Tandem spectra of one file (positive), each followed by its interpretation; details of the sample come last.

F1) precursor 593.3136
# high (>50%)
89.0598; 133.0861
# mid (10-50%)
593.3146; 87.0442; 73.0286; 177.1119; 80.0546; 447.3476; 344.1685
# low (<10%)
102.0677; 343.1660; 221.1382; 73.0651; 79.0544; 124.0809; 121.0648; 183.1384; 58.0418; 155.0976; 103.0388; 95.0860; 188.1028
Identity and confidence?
By mass alone: 89.0598 C4H9O2+, 87.0442 C4H7O2+, 73.0651 C4H9O+, 73.0286 C3H5O2+. Commonly read as 89.0598 (polyethylene glycol unit), though other structures fit. Elutes at 276 s.

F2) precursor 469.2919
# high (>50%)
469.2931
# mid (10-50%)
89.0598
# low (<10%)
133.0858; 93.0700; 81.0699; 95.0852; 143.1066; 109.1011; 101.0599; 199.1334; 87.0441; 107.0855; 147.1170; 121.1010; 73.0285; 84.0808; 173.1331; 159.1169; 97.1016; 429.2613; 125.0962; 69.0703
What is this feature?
By mass alone: 173.1331 C13H17+, 159.1169 C12H15+, 147.1170 C11H15+, 143.1066 C8H15O2+, 125.0962 C8H13O+, 121.1010 C9H13+, 109.1011 C8H13+, 107.0855 C8H11+, 101.0599 C5H9O2+, 97.1016 C7H13+, 95.0852 C7H11+, 93.0700 C7H9+, 89.0598 C4H9O2+, 87.0441 C4H7O2+, 84.0808 C5H10N+, 81.0699 C6H9+, 73.0285 C3H5O2+, 69.0703 C5H9+. Commonly read as 89.0598 (polyethylene glycol unit), 84.0808 (lysine or pipecolate immonium), though other structures fit. Elutes at 276 s.

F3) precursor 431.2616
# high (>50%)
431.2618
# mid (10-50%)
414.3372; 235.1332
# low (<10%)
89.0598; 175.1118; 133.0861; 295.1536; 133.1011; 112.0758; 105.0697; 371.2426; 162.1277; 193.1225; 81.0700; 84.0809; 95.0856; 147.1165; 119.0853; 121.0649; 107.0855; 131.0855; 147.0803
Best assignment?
Tentative composition C20H40NaO8+. This ion alone may not settle the call. (p = 0.67). Elutes at 276 s.
Peak formulas, by exact mass: 81.0700 C6H9+; 89.0598 C4H9O2+; 95.0856 C7H11+; 105.0697 C8H9+; 107.0855 C8H11+; 119.0853 C9H11+; 121.0649 C8H9O+; 131.0855 C10H11+; 147.0803 C10H11O+; 147.1165 C11H15+; 175.1118 C12H15O+; 193.1225 C12H17O2+; 235.1332 C14H19O3+ (loss of C6H21NaO5); 371.2426 C20H35O6+ (loss of H5NaO2); 431.2618 C20H40NaO8+ precursor

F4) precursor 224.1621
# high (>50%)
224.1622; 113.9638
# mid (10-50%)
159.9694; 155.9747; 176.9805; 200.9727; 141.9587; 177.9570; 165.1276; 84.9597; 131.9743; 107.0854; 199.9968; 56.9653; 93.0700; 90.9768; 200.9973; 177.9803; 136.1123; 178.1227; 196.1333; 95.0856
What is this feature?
Composition C11H23NNaO2+; not identified further. This ion alone may not settle the call. Much of the strong signal is not assigned to this ion. Elutes at 276 s.

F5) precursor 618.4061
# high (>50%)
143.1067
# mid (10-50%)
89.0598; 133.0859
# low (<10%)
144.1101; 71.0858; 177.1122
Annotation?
Likely CCCCCC(=O)OCCOCCOCCOCCOCCOCCOCCOCCOCCOCCOCCO (C28H56O13, [M+NH4]+). (p = 0.72). Elutes at 275 s.
Peak formulas, by exact mass: 89.0598 C4H9O2+ (*CCOCCO); 143.1067 C8H15O2+ (*CCOC(=O)CCCCC)
Candidates for C28H56O13 [M+NH4]+, with the chance of each: CCCCCC(=O)OCCOCCOCCOCCOCCOCCOCCOCCOCCOCCOCCO 0.72; CCC(C)(C)C(=O)OCCOCCOCCOCCOCCOCCOCCOCCOCCOCCOCCO 0.03; none of these 0.25

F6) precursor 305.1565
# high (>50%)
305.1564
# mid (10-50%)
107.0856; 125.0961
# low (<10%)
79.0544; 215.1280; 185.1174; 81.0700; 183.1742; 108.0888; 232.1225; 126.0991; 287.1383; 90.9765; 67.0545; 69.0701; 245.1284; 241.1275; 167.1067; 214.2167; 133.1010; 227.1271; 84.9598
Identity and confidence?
Likely Hexaethylene glycol, OCCOCCOCCOCCOCCOCCO (C12H26O7, [M+Na]+). This ion alone may not settle the call. (p = 0.82). Elutes at 276 s.
Peak formulas, by exact mass: 67.0545 C5H7+; 69.0701 C5H9+; 79.0544 C6H7+; 81.0700 C6H9+; 107.0856 C8H11+ (loss of C4H15NaO7); 125.0961 C8H13O+ (loss of C4H13NaO6); 167.1067 C10H15O2+ (loss of C2H11NaO5); 185.1174 C10H17O3+ (loss of C2H9NaO4); 215.1280 C11H19O4+ (loss of CH7NaO3); 227.1271 C12H19O4+ (loss of H7NaO3); 241.1275 C9H21O7+ (loss of C3H5Na); 305.1564 C12H26NaO7+ precursor

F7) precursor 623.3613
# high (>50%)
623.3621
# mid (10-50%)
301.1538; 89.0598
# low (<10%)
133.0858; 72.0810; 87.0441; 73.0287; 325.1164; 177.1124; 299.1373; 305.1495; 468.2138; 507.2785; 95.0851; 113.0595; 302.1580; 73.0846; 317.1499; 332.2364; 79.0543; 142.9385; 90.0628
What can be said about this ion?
Composition C28H56NaO13+; not identified further. This ion alone may not settle the call. (p = 0.98). Elutes at 275 s.
Peak formulas, by exact mass: 73.0287 C3H5O2+; 79.0543 C6H7+; 87.0441 C4H7O2+; 89.0598 C4H9O2+; 95.0851 C7H11+; 113.0595 C6H9O2+; 177.1124 C8H17O4+; 507.2785 C22H44NaO11+ (loss of C6H12O2); 623.3621 C28H56NaO13+ precursor

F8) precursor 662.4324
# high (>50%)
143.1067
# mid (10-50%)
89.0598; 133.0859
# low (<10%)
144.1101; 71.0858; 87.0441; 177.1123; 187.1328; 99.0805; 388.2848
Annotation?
Likely CCCCCC(=O)OCCOCCOCCOCCOCCOCCOCCOCCOCCOCCOCCOCCO (C30H60O14, [M+NH4]+). (p = 0.74). Elutes at 277 s.
Peak formulas, by exact mass: 89.0598 C4H9O2+ (*CCOCCO); 143.1067 C8H15O2+ (*CCOC(=O)CCCCC)
Candidates for C30H60O14 [M+NH4]+, with the chance of each: CCCCCC(=O)OCCOCCOCCOCCOCCOCCOCCOCCOCCOCCOCCOCCO 0.74; none of these 0.26

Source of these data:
Organism or sample type: Homo sapiens
Acquired on: Q Exactive
Study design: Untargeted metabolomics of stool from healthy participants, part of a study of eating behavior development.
Method: C18 RP-UHPLC, Q Exactive, positive mode
Clinical group: healthy
Material: stool
Extract: ethanol-water (9:1)
Study: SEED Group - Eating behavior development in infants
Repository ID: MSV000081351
